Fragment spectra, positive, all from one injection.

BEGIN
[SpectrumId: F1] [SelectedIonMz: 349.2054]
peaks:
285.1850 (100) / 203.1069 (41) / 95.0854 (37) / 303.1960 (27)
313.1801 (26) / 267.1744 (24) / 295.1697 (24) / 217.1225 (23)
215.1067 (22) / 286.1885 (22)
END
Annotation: Likely calcium adduct ion: CaC16H37O3S+. Estimated probability 0.52. tR 483 s.

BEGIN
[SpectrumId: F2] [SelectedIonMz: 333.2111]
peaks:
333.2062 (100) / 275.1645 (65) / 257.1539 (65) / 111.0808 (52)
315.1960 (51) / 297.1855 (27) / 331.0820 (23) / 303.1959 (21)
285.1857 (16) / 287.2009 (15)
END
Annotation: Likely calcium adduct ion: CaC16H37O2S+. Estimated probability 0.55. tR 517 s.

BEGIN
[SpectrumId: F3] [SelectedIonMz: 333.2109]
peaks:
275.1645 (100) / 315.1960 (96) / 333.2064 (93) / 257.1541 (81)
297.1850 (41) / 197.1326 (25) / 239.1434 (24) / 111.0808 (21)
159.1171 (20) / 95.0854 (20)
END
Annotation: Likely calcium adduct ion: CaC16H37O2S+. Estimated probability 0.55. tR 673 s.

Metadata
Sample origin: Psiadia dentata
Method: MS/MS collision energy 20 eV, positive mode
Material: leaves
Data set: LC-MS/MS analysis of Psiadia dentata from Reunion Island
Tags: Psiadia, dentata, Reunion
